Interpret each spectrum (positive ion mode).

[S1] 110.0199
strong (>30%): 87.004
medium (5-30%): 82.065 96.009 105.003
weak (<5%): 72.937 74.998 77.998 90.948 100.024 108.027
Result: Probably not a sample metabolite as such: magnesium adduct ion, MgC2H4N3O+. Estimated probability 0.92. RT 12.4 min.

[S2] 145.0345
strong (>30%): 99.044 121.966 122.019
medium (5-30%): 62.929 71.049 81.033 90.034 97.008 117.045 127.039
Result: Formula: undetermined. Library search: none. RT 12.5 min.

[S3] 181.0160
strong (>30%): 145.040 [C8H5N2O+ (HCl lost)] 146.047 [C8H6N2O+•] 181.016 [C8H6ClN2O+ (precursor)]
medium (5-30%): 116.972 137.047 139.988
weak (<5%): 119.037 153.021 161.034 163.050
Result: Ion formula probably C8H6ClN2O+. Estimated probability 0.80. RT 12.5 min.
Ranked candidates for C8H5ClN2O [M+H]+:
8-chloro-8H-1,7-naphthyridin-4-one, O=C1C=CN=C2C1=CC=NC2Cl, p=7%
6-chloro-6H-quinazolin-4-one, O=C1N=CN=C2C=CC(Cl)C=C12, p=4%
not listed, p=89%

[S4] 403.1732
strong (>30%): 105.070 [C8H9+] 121.065 [C8H9O+]
medium (5-30%): 93.070 [C7H9+] 367.208
weak (<5%): 91.054 92.081 119.049 367.334
Result: C22H27O7+; most likely C22H26O7 as [M+H]+. No structure assigned. Estimated probability 0.79. RT 12.5 min.
Ranked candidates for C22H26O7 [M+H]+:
Cc1ccc(C2OC3COC(c4ccc(CO)cc4)OC3C(C(O)CO)O2)cc1 (in silico), p=15%
not listed, p=85%

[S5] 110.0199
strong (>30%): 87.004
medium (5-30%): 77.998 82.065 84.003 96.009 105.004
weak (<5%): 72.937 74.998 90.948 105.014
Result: Probably not a sample metabolite as such: magnesium adduct ion, MgC2H4N3O+. Estimated probability 0.92. RT 12.5 min.

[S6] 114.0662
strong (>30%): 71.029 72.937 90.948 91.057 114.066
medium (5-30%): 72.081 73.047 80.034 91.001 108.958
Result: Ion formula probably C4H8N3O+. The call may need more than this one scan. Some main peaks are unassigned, so the spectrum may be mixed. RT 12.4 min.

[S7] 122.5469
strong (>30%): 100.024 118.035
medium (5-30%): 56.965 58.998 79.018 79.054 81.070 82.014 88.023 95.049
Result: Formula: undetermined. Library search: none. RT 12.5 min.

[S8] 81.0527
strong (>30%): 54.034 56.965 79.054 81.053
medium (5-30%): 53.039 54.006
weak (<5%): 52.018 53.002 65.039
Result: Formula: undetermined. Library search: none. RT 12.5 min.

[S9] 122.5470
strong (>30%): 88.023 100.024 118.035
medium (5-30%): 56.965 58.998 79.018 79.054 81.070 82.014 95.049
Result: Formula: undetermined. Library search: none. RT 12.4 min.

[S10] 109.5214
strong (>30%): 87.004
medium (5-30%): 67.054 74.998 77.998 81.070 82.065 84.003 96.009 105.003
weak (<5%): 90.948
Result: Formula: undetermined. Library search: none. RT 12.4 min.

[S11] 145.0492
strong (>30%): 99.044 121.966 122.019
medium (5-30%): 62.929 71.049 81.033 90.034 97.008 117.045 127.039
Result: Neutral losses: CH2O2 to 99.044, C2H2O3 to 71.049. Small ions: 127.039 C6H7O3+, 117.045 C7H5N2+, 99.044 C5H7O2+, 90.034 C6H4N+, 81.033 C5H5O+, 71.049 C4H7O+. Formula: undetermined. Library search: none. RT 12.4 min.

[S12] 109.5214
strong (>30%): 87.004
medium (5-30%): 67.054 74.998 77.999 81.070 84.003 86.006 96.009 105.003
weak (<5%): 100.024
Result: Formula: undetermined. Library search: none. RT 12.5 min.

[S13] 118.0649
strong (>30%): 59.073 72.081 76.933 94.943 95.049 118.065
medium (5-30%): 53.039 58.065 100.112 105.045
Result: Ion formula C8H8N+; adduct and structure open. RT 12.5 min.

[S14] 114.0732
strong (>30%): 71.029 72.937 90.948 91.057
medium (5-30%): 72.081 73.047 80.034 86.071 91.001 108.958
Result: Formula: undetermined. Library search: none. RT 12.4 min.

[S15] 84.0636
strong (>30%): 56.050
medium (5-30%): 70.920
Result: C4H7N2+; most likely C4H6N2 as [M+H]+. No structure assigned. What was isolated is the M+1 isotope of that ion. Estimated probability 0.75. RT 12.5 min.

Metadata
Sample origin: Homo sapiens
Method: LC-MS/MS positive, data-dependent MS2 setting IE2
Material: plasma
Dataset: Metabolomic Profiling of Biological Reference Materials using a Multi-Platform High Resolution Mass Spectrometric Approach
